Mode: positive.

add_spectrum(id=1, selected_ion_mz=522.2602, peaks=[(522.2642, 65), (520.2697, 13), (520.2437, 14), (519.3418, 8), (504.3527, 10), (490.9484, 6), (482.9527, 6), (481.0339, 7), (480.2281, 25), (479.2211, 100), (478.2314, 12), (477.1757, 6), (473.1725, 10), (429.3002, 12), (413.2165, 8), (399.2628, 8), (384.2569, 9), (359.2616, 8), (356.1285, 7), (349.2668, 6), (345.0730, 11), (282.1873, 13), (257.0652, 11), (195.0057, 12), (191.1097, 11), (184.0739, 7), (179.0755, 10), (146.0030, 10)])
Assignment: Tentatively the lipid LPE 20:5 (C25H42NO7P, [M+Na]+). This ion alone may not settle the call. Confidence 0.58. Observed at 4.1 min.
Peak formulas, by exact mass: 522.2642 C25H42NNaO7P+ (precursor) | 479.2211 C23H37NaO7P+ (loss of C2H5N) | 429.3002 C25H42NaO4+ (loss of NO3P) | 384.2569 C24H34NO3+ (loss of CH8NaO4P) | 359.2616 C23H35O3+ (loss of C2H7NNaO4P) | 356.1285 C16H23NO6P+ (loss of C9H19NaO) | 282.1873 C19H24NO+

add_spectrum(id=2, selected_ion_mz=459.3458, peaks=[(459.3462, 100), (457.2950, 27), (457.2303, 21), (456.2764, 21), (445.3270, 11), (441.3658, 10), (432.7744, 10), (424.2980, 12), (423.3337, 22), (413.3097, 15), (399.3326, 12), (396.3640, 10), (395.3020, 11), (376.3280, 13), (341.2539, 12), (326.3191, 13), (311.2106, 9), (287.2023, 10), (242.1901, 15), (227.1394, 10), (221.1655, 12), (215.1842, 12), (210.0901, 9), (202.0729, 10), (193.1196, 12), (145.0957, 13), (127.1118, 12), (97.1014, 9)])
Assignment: Low-mass fragments fit 145.0957 C6H13N2O2+, 97.1014 C7H13+. No confident formula. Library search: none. Observed at 4.6 min.

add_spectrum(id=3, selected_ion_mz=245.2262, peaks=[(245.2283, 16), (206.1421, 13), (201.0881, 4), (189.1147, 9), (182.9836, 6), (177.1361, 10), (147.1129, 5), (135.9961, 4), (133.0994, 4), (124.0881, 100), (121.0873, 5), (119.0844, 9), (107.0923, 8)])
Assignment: Ion formula C18H29+; adduct and structure open. This ion alone may not settle the call. Some main peaks are unassigned, so the spectrum may be mixed. Observed at 6.0 min.

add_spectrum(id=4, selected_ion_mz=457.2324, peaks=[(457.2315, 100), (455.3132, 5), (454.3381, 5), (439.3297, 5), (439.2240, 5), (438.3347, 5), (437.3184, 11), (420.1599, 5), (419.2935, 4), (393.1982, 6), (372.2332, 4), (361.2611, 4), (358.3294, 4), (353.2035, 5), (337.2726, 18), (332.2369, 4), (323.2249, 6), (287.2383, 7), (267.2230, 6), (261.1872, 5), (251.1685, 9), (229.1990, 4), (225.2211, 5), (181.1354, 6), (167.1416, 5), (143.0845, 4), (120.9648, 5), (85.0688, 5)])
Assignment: Tentative composition C21H39NaO7P+. This ion alone may not settle the call. Observed at 4.6 min.

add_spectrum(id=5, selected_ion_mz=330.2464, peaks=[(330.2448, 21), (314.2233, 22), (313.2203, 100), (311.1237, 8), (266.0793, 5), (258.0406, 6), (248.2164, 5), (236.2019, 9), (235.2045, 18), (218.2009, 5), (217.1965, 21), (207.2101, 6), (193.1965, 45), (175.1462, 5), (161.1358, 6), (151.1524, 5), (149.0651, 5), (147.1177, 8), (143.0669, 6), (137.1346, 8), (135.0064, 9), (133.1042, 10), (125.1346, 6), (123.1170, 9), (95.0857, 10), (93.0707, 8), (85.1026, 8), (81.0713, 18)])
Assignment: Losses from the precursor: NH3 to 313.2203. Low-mass fragments fit 93.0707 C7H9+, 85.1026 C6H13+, 81.0713 C6H9+. Candidate ion formulas, none certain: C18H36NO2S+, score 0.47. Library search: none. Observed at 4.0 min.

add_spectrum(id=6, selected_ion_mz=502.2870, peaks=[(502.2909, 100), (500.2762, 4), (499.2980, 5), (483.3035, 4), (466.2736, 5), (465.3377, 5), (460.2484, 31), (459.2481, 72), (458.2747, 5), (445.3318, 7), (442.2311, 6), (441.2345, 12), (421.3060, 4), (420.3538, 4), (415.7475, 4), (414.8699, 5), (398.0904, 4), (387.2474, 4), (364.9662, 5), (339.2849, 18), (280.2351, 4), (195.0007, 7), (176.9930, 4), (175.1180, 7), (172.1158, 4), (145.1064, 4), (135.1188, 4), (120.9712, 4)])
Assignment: Tentatively the lipid LPE 18:1 (C23H46NO7P, [M+Na]+). Confidence 0.58. Observed at 4.4 min.
Peak formulas, by exact mass: 502.2909 C23H46NNaO7P+ (precursor) | 459.2481 C21H41NaO7P+ (loss of C2H5N) | 442.2311 C20H38NNaO6P+ (loss of C3H8O) | 441.2345 C21H39NaO6P+ (loss of C2H7NO) | 421.3060 C22H46O5P+ (loss of CNNaO2)

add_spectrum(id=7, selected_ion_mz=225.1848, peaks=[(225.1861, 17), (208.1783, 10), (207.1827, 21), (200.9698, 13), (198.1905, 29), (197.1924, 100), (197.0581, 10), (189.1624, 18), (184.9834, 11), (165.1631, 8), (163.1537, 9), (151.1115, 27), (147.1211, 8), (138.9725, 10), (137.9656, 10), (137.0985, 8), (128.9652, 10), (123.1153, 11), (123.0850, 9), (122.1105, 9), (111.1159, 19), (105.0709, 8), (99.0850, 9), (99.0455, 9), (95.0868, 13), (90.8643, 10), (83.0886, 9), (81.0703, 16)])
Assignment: Tentative composition C14H25O2+. Observed at 5.6 min.

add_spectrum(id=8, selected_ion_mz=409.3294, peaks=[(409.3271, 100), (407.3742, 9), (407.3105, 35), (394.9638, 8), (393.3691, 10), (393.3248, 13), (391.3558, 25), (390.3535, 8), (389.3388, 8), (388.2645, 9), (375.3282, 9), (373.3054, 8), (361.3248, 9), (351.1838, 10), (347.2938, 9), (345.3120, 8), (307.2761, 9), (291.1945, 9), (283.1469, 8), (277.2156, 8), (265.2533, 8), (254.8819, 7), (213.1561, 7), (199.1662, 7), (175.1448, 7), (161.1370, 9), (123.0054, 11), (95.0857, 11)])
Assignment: Losses from the precursor: 2 H2O to 373.3054, CH4S to 361.3248, CH2O2 + H2O to 345.3120. No confident formula. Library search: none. Observed at 5.4 min.

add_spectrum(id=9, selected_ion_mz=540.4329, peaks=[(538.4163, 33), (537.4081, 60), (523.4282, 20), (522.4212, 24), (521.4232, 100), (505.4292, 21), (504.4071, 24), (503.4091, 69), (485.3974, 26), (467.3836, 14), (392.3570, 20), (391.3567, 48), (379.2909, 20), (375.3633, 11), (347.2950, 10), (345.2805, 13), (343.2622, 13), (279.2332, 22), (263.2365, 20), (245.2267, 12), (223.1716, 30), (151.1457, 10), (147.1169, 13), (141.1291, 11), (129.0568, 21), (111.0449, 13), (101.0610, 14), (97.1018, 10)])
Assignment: Tentative composition C32H59O6+. The selected precursor is its M+1 isotope peak. Confidence 0.55. Observed at 5.3 min.

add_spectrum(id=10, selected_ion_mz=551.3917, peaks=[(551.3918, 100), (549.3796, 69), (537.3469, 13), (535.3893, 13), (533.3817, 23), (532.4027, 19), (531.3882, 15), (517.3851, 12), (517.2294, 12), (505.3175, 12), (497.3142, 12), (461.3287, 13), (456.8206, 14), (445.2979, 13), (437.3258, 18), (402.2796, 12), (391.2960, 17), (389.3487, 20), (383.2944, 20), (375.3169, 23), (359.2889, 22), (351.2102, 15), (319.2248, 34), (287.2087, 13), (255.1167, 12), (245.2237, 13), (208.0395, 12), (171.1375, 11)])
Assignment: Losses from the precursor: H2O to 533.3817, HF to 531.3882. No confident formula. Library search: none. Observed at 4.9 min.

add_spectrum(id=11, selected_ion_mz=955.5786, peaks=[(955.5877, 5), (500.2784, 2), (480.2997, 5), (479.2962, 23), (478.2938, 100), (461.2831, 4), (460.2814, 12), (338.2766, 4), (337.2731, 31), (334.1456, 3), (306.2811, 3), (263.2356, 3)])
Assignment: Tentative composition C46H89N2O14P2+. Likely class: Glycerophospholipids. Confidence 0.82. Observed at 4.2 min.

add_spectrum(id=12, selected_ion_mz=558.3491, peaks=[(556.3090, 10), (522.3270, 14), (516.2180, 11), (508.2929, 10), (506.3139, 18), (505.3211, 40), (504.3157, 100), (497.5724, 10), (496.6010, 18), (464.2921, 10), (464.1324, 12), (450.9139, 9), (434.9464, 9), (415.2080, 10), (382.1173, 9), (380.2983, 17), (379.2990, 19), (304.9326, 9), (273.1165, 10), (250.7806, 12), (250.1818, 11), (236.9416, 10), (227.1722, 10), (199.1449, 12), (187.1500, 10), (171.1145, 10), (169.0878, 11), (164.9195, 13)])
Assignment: Losses from the precursor: 2 H2O to 522.3270, 3 H2O to 504.3157. No confident formula. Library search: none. Observed at 3.6 min.

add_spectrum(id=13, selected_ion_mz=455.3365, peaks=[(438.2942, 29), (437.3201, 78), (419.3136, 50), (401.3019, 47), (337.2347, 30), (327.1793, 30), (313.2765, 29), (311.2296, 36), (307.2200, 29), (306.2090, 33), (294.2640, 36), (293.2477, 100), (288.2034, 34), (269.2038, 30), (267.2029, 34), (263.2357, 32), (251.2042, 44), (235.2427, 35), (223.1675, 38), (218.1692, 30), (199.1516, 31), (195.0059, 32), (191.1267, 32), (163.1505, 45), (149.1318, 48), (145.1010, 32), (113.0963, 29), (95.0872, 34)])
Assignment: Losses from the precursor: 2 H2O to 419.3136, 3 H2O to 401.3019. Low-mass fragments fit 95.0872 C7H11+. No confident formula. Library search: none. Observed at 4.5 min.

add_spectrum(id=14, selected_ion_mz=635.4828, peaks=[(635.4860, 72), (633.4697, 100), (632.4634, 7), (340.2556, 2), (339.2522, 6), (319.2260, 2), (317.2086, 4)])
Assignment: Tentative composition C36H66NaO7+. The selected precursor is its M+2 isotope peak. Confidence 0.57. Observed at 5.3 min.

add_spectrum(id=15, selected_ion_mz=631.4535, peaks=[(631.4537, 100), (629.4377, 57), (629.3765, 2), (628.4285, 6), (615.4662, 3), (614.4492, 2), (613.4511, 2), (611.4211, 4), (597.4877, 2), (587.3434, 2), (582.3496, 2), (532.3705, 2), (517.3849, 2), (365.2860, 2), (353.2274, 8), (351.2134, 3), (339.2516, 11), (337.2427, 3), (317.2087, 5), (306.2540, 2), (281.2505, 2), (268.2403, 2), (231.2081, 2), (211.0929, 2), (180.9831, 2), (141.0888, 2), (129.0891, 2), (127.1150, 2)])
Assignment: Candidate ion formulas, none certain: C36H64NaO7+, score 0.14. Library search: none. Observed at 5.3 min.

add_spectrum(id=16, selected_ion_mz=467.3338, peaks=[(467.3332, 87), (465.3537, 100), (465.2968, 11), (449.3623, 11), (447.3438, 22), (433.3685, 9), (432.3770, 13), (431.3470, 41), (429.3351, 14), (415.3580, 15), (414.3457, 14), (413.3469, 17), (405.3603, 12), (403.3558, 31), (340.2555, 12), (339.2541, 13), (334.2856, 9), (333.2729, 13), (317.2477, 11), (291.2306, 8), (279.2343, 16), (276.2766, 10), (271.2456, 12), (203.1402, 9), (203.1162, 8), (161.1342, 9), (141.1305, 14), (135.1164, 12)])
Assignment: No confident formula. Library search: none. Observed at 5.1 min.

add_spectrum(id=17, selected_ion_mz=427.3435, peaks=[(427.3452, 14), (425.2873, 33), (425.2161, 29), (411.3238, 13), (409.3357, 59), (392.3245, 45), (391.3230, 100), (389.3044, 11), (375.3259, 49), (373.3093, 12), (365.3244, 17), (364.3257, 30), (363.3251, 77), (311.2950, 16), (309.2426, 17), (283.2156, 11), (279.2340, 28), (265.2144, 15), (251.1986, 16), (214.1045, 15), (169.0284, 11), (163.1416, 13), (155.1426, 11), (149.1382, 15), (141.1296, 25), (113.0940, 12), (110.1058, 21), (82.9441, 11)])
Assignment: Losses from the precursor: H2O to 409.3357, 2 H2O to 391.3230, 3 H2O to 373.3093, CH2O2 + H2O to 363.3251. Candidate ion formulas, none certain: C25H47O5+, score 0.92. The first would be C25H46O5 as [M+H]+. Assuming C25H47O5+: fragments: 409.3357 C25H45O4+, 391.3230 C25H43O3+, 373.3093 C25H41O2+, 363.3251 C24H43O2+, 311.2950 C20H39O2+, 309.2426 C19H33O3+, 279.2340 C18H31O2+, 265.2144 C17H29O2+, 251.1986 C16H27O2+, 155.1426 C10H19O+. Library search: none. Observed at 5.0 min.

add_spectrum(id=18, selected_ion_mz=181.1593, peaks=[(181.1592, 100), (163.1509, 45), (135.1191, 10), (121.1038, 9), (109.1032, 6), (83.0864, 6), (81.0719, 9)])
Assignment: Ion formula C12H21O+; adduct and structure open. Possibly formed in the source. Observed at 5.8 min.

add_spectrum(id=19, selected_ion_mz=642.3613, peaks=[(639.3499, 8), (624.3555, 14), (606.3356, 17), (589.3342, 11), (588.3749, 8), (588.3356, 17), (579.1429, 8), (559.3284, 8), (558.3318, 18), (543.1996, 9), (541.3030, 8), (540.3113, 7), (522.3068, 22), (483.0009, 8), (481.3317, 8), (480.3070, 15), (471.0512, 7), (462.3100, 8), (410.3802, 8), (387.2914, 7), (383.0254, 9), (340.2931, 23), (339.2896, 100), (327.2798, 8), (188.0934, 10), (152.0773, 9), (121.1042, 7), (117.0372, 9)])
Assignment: Losses from the precursor: H2O to 624.3555, 2 H2O to 606.3356, C6H10O5 to 480.3070. No confident formula. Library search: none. Observed at 4.3 min.

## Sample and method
Sample origin: Homo sapiens
MS platform: maXis
Preparation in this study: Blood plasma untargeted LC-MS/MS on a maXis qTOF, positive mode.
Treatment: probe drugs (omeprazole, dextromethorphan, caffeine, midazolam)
Method: LC-MS/MS positive mode maXis
Time: 360 min after dosing
Material: blood plasma
Clinical group: after antibiotics
Study: INN - Drug Metabolism Blood
Repository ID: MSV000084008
